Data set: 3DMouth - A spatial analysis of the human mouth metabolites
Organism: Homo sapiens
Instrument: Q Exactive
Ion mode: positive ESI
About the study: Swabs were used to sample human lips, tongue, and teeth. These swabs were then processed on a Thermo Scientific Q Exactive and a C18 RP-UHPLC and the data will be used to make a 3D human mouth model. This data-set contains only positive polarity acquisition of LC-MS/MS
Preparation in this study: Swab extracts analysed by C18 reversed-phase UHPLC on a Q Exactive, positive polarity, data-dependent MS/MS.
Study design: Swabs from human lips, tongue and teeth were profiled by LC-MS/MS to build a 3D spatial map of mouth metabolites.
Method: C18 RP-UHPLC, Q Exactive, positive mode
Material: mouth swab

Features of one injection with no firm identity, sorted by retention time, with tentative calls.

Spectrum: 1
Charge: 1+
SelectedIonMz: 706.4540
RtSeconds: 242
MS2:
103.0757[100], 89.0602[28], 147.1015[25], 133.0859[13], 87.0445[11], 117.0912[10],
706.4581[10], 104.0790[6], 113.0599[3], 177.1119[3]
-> Tentative composition C32H68NO15+. Estimated probability 0.78.
Peak formulas, by exact mass: m/z 87.0445 C4H7O2+; m/z 89.0602 C4H9O2+; m/z 103.0757 C5H11O2+; m/z 117.0912 C6H13O2+; m/z 147.1015 C7H15O3+; m/z 706.4581 precursor
Structure candidates for C32H64O15 [M+NH4]+, most likely first: C=CCOCCOCCOCCOCCOCCOCCOCCOCCOCCOCCOCCOCCOCCOCCOC: 0.30; COCCOCCOCCOCCOCCOCCOCCOCCOCCOCCOCCOCCOCCOC1CCCCO1 (in silico): 0.03; C=C(C)OCCOCCOCCOCCOCCOCCOCCOCCOCCOCCOCCOCCOCCOCCOC (in silico): 0.03; not listed: 0.64

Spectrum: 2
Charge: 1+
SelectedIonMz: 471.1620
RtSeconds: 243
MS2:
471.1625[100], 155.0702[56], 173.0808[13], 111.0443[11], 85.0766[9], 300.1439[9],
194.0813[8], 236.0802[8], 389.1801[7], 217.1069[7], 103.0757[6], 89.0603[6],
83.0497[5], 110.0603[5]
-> Tentative composition C20H32KO10+. Another ion of the same compound would help confirm this. Estimated probability 0.69.
Peak formulas, by exact mass: m/z 83.0497 C5H7O+; m/z 89.0603 C4H9O2+; m/z 103.0757 C5H11O2+; m/z 111.0443 C6H7O2+; m/z 173.0808 C8H13O4+; m/z 217.1069 C10H17O5+; m/z 389.1801 C18H29O9+ loss of C2H3KO; m/z 471.1625 precursor

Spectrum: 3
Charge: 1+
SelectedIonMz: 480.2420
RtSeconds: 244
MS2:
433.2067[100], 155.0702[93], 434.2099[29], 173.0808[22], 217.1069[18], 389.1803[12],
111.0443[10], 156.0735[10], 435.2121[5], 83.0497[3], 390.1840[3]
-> Tentative composition C21H38NO11+. Estimated probability 0.60.
Peak formulas, by exact mass: m/z 111.0443 C6H7O2+; m/z 173.0808 C8H13O4+; m/z 217.1069 C10H17O5+; m/z 389.1803 C18H29O9+ loss of C3H9NO2; m/z 433.2067 C20H33O10+ loss of CH5NO

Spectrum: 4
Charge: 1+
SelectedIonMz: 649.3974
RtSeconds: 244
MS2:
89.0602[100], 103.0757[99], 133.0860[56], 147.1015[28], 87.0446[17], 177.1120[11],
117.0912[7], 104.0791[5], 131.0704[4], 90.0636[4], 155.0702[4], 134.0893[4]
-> Tentatively COCCOCCOCCOCCOCCOCCOCCOCCOCCOCCOCCOCCOCCOCCO (C29H60O15, [M+H]+). Estimated probability 0.56.
Peak formulas, by exact mass: m/z 87.0446 C4H7O2+; m/z 89.0602 C4H9O2+; m/z 103.0757 C5H11O2+; m/z 117.0912 C6H13O2+; m/z 131.0704 C6H11O3+; m/z 147.1015 C7H15O3+; m/z 177.1120 C8H17O4+
Structure candidates for C29H60O15 [M+H]+, most likely first: COCCOCCOCCOCCOCCOCCOCCOCCOCCOCCOCCOCCOCCOCCO: 0.56; not listed: 0.44

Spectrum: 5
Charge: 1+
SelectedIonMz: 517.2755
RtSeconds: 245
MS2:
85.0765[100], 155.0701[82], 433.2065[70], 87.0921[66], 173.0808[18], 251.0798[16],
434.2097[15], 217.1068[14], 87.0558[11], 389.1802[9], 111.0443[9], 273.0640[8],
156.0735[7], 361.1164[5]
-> By mass alone: 87.0921 C4H11N2+, 87.0558 C3H7N2O+, 85.0765 C4H9N2+. No formula scored well. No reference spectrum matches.

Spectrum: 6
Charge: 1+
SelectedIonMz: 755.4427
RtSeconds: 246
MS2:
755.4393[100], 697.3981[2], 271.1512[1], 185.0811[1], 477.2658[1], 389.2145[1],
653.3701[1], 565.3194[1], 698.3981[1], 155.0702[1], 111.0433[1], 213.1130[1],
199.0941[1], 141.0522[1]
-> Tentative composition C34H68NaO16+. Estimated probability 0.71.
Peak formulas, by exact mass: m/z 141.0522 C5H10NaO3+; m/z 185.0811 C9H13O4+; m/z 199.0941 C8H16NaO4+; m/z 213.1130 C11H17O4+; m/z 477.2658 C21H42NaO10+; m/z 565.3194 C25H50NaO12+ loss of C9H18O4; m/z 755.4393 precursor

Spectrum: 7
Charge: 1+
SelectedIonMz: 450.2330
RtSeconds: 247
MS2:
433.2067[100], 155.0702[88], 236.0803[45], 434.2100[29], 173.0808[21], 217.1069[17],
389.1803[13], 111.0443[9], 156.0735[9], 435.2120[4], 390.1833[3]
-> Likely 1,4,7,14,17,20-hexaoxacyclohexacosane-8,13,21,26-tetrone, O=C1CCCCC(=O)OCCOCCOC(=O)CCCCC(=O)OCCOCCO1 (C20H32O10, [M+NH4]+). Class: Carboxylic acids and derivatives. Estimated probability 0.73.
Peak formulas, by exact mass: m/z 111.0443 C6H7O2+; m/z 173.0808 C8H13O4+; m/z 217.1069 C10H17O5+; m/z 389.1803 C18H29O9+ loss of C2H7NO; m/z 433.2067 C20H33O10+ loss of NH3
Structure candidates for C20H32O10 [M+NH4]+, most likely first: 1,4,7,14,17,20-hexaoxacyclohexacosane-8,13,21,26-tetrone, O=C1CCCCC(=O)OCCOCCOC(=O)CCCCC(=O)OCCOCCO1: 0.73; not listed: 0.27

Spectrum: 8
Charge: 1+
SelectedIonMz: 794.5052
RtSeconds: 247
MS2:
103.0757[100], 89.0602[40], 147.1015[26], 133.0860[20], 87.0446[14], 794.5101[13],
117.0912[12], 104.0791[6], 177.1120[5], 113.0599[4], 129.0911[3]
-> Tentative composition C36H76NO17+. Estimated probability 0.78.
Peak formulas, by exact mass: m/z 87.0446 C4H7O2+; m/z 89.0602 C4H9O2+; m/z 103.0757 C5H11O2+; m/z 113.0599 C6H9O2+; m/z 117.0912 C6H13O2+; m/z 147.1015 C7H15O3+; m/z 177.1120 C8H17O4+; m/z 794.5101 precursor
Structure candidates for C36H72O17 [M+NH4]+, most likely first: C=CCOCCOCCOCCOCCOCCOCCOCCOCCOCCOCCOCCOCCOCCOCCOCCOCCOC: 0.39; C=COCCCOCCOCCOCCOCCOCCOCCOCCOCCOCCOCCOCCOCCOCCOCCOCCOC: 0.06; not listed: 0.55

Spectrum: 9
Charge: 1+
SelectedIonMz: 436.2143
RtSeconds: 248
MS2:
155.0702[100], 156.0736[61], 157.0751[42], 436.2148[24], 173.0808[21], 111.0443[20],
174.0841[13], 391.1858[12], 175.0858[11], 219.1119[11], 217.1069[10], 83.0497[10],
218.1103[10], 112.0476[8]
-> Probably not a sample metabolite as such: magnesium adduct ion, MgC16H34N3O9+. Estimated probability 0.76.

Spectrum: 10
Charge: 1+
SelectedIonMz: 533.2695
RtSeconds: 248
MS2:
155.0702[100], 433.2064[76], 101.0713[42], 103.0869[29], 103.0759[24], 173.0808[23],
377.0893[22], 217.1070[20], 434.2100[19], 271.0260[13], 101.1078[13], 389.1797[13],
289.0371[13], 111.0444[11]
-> By mass alone: 103.0869 C4H11N2O+, 101.1078 C5H13N2+, 101.0713 C4H9N2O+. No formula scored well. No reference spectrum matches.

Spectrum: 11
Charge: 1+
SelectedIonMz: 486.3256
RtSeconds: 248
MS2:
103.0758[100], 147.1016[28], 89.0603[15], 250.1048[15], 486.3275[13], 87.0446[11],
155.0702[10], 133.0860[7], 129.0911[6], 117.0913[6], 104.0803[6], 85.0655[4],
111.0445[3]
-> Tentatively C=CCOCCOCCOCCOCCOCCOCCOCCOCCOCCOC (C22H44O10, [M+NH4]+). Class: Organooxygen compounds. Estimated probability 0.58.
Peak formulas, by exact mass: m/z 85.0655 C5H9O+; m/z 87.0446 C4H7O2+; m/z 89.0603 C4H9O2+; m/z 103.0758 C5H11O2+; m/z 117.0913 C6H13O2+; m/z 129.0911 C7H13O2+; m/z 147.1016 C7H15O3+; m/z 486.3275 precursor
Structure candidates for C22H44O10 [M+NH4]+, most likely first: C=CCOCCOCCOCCOCCOCCOCCOCCOCCOCCOC: 0.58; not listed: 0.42

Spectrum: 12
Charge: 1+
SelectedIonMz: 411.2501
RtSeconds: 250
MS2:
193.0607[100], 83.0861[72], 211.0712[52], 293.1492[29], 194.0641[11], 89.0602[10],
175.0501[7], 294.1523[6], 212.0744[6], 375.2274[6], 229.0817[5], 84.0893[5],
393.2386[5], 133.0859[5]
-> Formula candidates: C21H35N2O6+ (score 0.63, explains 82%). Top candidate: [M+H]+ of C21H34N2O6. Under C21H35N2O6+: assigned ions: 393.2386 C21H33N2O5+, 375.2274 C21H31N2O4+, 293.1492 C15H21N2O4+, 229.0817 C9H13N2O5+, 211.0712 C9H11N2O4+, 193.0607 C9H9N2O3+, 175.0501 C9H7N2O2+, 83.0861 C6H11+. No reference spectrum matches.

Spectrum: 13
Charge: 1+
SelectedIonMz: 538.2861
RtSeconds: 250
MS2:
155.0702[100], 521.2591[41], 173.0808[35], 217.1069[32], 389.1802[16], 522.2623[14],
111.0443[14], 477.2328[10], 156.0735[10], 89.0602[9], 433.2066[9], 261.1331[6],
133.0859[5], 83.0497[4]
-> Likely formula C24H40O12 ([M+NH4]+, ion C24H44NO12+). Class: Carboxylic acids and derivatives. Estimated probability 0.88.
Peak formulas, by exact mass: m/z 83.0497 C5H7O+; m/z 89.0602 C4H9O2+; m/z 111.0443 C6H7O2+; m/z 173.0808 C8H13O4+; m/z 217.1069 C10H17O5+; m/z 261.1331 C12H21O6+; m/z 389.1802 C18H29O9+ loss of C6H15NO3; m/z 433.2066 C20H33O10+ loss of C4H11NO2; m/z 477.2328 C22H37O11+ loss of C2H7NO; m/z 521.2591 C24H41O12+ loss of NH3

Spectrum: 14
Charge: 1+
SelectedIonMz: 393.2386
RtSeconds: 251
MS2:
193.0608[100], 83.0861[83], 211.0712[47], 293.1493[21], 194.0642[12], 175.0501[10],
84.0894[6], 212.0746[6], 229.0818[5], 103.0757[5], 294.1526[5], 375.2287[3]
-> Formula candidates: C21H33N2O5+ (score 0.72, explains 82%). Top candidate: [M+H]+ of C21H32N2O5. Under C21H33N2O5+: fragments: 293.1493 C15H21N2O4+, 229.0818 C9H13N2O5+, 211.0712 C9H11N2O4+, 193.0608 C9H9N2O3+, 175.0501 C9H7N2O2+, 103.0757 C5H11O2+, 83.0861 C6H11+. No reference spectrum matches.

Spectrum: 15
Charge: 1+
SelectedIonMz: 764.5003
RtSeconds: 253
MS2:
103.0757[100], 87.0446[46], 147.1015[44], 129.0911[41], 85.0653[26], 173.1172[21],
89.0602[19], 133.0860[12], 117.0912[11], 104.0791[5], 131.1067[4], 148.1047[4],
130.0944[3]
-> Likely formula C35H70O16 ([M+NH4]+, ion C35H74NO16+). Estimated probability 0.85.
Peak formulas, by exact mass: m/z 85.0653 C5H9O+; m/z 87.0446 C4H7O2+; m/z 89.0602 C4H9O2+; m/z 103.0757 C5H11O2+; m/z 117.0912 C6H13O2+; m/z 129.0911 C7H13O2+; m/z 131.1067 C7H15O2+; m/z 147.1015 C7H15O3+; m/z 173.1172 C9H17O3+

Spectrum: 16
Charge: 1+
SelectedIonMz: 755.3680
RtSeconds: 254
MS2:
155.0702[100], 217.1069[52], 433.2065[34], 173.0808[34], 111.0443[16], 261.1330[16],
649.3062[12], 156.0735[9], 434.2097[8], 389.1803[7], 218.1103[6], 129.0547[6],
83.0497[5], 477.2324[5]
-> Likely formula C34H58O18 ([M+H]+, ion C34H59O18+). Estimated probability 0.72.
Peak formulas, by exact mass: m/z 83.0497 C5H7O+; m/z 111.0443 C6H7O2+; m/z 129.0547 C6H9O3+; m/z 173.0808 C8H13O4+; m/z 217.1069 C10H17O5+; m/z 261.1330 C12H21O6+; m/z 389.1803 C18H29O9+; m/z 433.2065 C20H33O10+; m/z 477.2324 C22H37O11+; m/z 649.3062 C30H49O15+ loss of C4H10O3

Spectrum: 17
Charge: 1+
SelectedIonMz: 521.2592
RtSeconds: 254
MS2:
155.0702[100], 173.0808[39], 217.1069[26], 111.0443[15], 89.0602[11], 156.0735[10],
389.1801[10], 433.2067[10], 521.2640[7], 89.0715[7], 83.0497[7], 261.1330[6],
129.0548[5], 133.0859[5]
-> Likely formula C24H40O12 ([M+H]+, ion C24H41O12+). Class: Carboxylic acids and derivatives. Estimated probability 0.77.
Peak formulas, by exact mass: m/z 83.0497 C5H7O+; m/z 89.0602 C4H9O2+; m/z 111.0443 C6H7O2+; m/z 129.0548 C6H9O3+; m/z 173.0808 C8H13O4+; m/z 217.1069 C10H17O5+; m/z 261.1330 C12H21O6+; m/z 389.1801 C18H29O9+ loss of C6H12O3; m/z 433.2067 C20H33O10+ loss of C4H8O2; m/z 521.2640 precursor

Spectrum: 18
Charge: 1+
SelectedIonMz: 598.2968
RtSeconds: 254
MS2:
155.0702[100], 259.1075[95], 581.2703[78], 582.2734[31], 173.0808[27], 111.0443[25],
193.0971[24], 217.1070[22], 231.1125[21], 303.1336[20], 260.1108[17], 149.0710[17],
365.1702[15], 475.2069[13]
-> Tentative composition C28H44N3O11+. Estimated probability 0.67.
Peak formulas, by exact mass: m/z 111.0443 C6H7O2+; m/z 149.0710 C8H9N2O+; m/z 173.0808 C8H13O4+; m/z 193.0971 C10H13N2O2+; m/z 217.1070 C10H17O5+; m/z 231.1125 C13H15N2O2+; m/z 259.1075 C14H15N2O3+; m/z 303.1336 C16H19N2O4+; m/z 365.1702 C18H25N2O6+; m/z 581.2703 C28H41N2O11+ loss of NH3

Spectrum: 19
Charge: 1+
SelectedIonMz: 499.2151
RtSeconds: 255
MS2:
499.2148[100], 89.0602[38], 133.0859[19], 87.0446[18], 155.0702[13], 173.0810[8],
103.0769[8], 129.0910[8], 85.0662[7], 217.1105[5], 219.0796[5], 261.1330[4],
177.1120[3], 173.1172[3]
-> Likely formula C22H36O11 ([M+Na]+, ion C22H36NaO11+). Class: Carboxylic acids and derivatives. Another ion of the same compound would help confirm this. Estimated probability 0.89.
Peak formulas, by exact mass: m/z 85.0662 C5H9O+; m/z 87.0446 C4H7O2+; m/z 89.0602 C4H9O2+; m/z 103.0769 C5H11O2+; m/z 129.0910 C7H13O2+; m/z 173.0810 C8H13O4+; m/z 173.1172 C9H17O3+; m/z 177.1120 C8H17O4+; m/z 499.2148 precursor

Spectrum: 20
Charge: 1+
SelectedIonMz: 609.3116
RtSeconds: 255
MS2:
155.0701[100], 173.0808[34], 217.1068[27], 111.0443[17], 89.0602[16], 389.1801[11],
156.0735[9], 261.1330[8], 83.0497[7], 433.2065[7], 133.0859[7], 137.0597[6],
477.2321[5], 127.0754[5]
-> Tentative composition C28H49O14+. Estimated probability 0.85.
Peak formulas, by exact mass: m/z 83.0497 C5H7O+; m/z 89.0602 C4H9O2+; m/z 111.0443 C6H7O2+; m/z 127.0754 C7H11O2+; m/z 137.0597 C8H9O2+; m/z 173.0808 C8H13O4+; m/z 217.1068 C10H17O5+; m/z 261.1330 C12H21O6+; m/z 389.1801 C18H29O9+; m/z 433.2065 C20H33O10+ loss of C8H16O4; m/z 477.2321 C22H37O11+ loss of C6H12O3

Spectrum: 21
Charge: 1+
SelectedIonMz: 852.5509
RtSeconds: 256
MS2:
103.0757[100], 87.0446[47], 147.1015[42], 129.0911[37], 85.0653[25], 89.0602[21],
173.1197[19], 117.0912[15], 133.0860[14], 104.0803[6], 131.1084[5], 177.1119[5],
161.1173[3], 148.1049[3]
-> By mass alone: 89.0602 C4H9O2+, 87.0446 C4H7O2+. Often a marker: 89.0602 (polyethylene glycol unit); isomers are possible. No formula scored well. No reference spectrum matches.

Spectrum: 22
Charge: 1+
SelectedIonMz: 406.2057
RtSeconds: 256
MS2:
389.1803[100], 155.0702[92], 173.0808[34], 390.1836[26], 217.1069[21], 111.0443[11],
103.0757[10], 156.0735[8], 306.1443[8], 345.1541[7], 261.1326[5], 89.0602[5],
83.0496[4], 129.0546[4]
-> [M+NH4]+ of C18H28O9; a weak lead is 1,4,7,14,17-pentaoxacyclotricosane-8,13,18,23-tetrone, O=C1CCCCC(=O)OCCOC(=O)CCCCC(=O)OCCOCCO1 or something close to it. Estimated probability 0.51.
Peak formulas, by exact mass: m/z 83.0496 C5H7O+; m/z 89.0602 C4H9O2+; m/z 103.0757 C5H11O2+; m/z 111.0443 C6H7O2+; m/z 173.0808 C8H13O4+; m/z 217.1069 C10H17O5+ loss of C8H15NO4; m/z 261.1326 C12H21O6+ loss of C6H11NO3; m/z 345.1541 C16H25O8+ loss of C2H7NO; m/z 389.1803 C18H29O9+ loss of NH3
Structure candidates for C18H28O9 [M+NH4]+, most likely first: 1,4,7,14,17-pentaoxacyclotricosane-8,13,18,23-tetrone, O=C1CCCCC(=O)OCCOC(=O)CCCCC(=O)OCCOCCO1: 0.36; not listed: 0.64

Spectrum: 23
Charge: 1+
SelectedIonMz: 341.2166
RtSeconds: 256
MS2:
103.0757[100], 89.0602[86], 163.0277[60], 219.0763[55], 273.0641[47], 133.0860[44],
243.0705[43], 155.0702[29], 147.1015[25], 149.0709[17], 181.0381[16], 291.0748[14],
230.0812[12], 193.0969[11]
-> [M+H]+ of C15H32O8; a weak lead is COCCOCCOCCOCCOCCOCCOCCO or something close to it. Class: Organooxygen compounds. Estimated probability 0.51.
Peak formulas, by exact mass: m/z 89.0602 C4H9O2+; m/z 103.0757 C5H11O2+; m/z 147.1015 C7H15O3+ loss of C8H18O5
Structure candidates for C15H32O8 [M+H]+, most likely first: COCCOCCOCCOCCOCCOCCOCCO: 0.27; not listed: 0.73

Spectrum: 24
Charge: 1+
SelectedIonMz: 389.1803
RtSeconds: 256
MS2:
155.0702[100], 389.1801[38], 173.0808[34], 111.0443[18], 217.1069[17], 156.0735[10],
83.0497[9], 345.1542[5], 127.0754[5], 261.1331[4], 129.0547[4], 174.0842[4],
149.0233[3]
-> Tentative composition C18H29O9+. May be an in-source fragment. Estimated probability 0.85.
Peak formulas, by exact mass: m/z 83.0497 C5H7O+; m/z 111.0443 C6H7O2+; m/z 127.0754 C7H11O2+; m/z 173.0808 C8H13O4+; m/z 217.1069 C10H17O5+ loss of C8H12O4; m/z 261.1331 C12H21O6+ loss of C6H8O3; m/z 345.1542 C16H25O8+ loss of C2H4O; m/z 389.1801 precursor

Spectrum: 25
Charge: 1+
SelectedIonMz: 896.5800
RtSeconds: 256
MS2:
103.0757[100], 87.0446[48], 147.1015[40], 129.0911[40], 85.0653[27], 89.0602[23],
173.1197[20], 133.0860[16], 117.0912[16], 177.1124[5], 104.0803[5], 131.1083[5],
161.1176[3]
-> By mass alone: 89.0602 C4H9O2+, 87.0446 C4H7O2+. Often a marker: 89.0602 (polyethylene glycol unit); isomers are possible. No formula scored well. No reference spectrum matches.

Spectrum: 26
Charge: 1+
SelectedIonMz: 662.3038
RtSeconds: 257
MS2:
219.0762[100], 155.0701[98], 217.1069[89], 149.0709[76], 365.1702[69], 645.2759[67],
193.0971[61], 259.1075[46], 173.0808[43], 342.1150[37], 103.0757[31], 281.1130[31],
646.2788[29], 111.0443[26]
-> Tentative composition C31H44N5O11+. Estimated probability 0.63.
Peak formulas, by exact mass: m/z 103.0757 C5H11O2+; m/z 111.0443 C6H7O2+; m/z 149.0709 C8H9N2O+; m/z 173.0808 C8H13O4+; m/z 193.0971 C10H13N2O2+; m/z 219.0762 C11H11N2O3+; m/z 259.1075 C14H15N2O3+; m/z 281.1130 C13H17N2O5+; m/z 645.2759 C31H41N4O11+ loss of NH3

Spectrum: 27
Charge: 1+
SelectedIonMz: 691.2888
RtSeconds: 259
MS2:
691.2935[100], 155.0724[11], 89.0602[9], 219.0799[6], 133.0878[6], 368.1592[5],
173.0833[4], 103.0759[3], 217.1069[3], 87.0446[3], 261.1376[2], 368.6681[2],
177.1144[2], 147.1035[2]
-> By mass alone: 89.0602 C4H9O2+, 87.0446 C4H7O2+. Often a marker: 89.0602 (polyethylene glycol unit); isomers are possible. Formula candidates: C30H47N2O16+ (score 0.18, explains 93%); C37H43N2O11+ (score 0.11, explains 93%). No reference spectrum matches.

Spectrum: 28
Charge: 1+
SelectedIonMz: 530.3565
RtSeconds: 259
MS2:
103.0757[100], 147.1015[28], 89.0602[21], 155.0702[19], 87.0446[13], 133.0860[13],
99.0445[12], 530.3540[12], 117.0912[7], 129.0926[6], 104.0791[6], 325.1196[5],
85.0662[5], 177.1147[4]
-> Tentative composition C24H52NO11+. Estimated probability 0.65.
Peak formulas, by exact mass: m/z 85.0662 C5H9O+; m/z 87.0446 C4H7O2+; m/z 89.0602 C4H9O2+; m/z 99.0445 C5H7O2+; m/z 103.0757 C5H11O2+; m/z 117.0912 C6H13O2+; m/z 129.0926 C7H13O2+; m/z 147.1015 C7H15O3+; m/z 530.3540 precursor

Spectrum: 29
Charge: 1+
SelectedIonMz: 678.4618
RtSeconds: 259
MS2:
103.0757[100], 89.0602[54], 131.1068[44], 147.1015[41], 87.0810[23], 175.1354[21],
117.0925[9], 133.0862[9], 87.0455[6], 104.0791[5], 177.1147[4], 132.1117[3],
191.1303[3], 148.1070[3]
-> Tentative composition C31H68NO14+. Estimated probability 0.75.
Peak formulas, by exact mass: m/z 87.0455 C4H7O2+; m/z 87.0810 C5H11O+; m/z 89.0602 C4H9O2+; m/z 103.0757 C5H11O2+; m/z 117.0925 C6H13O2+; m/z 131.1068 C7H15O2+; m/z 147.1015 C7H15O3+
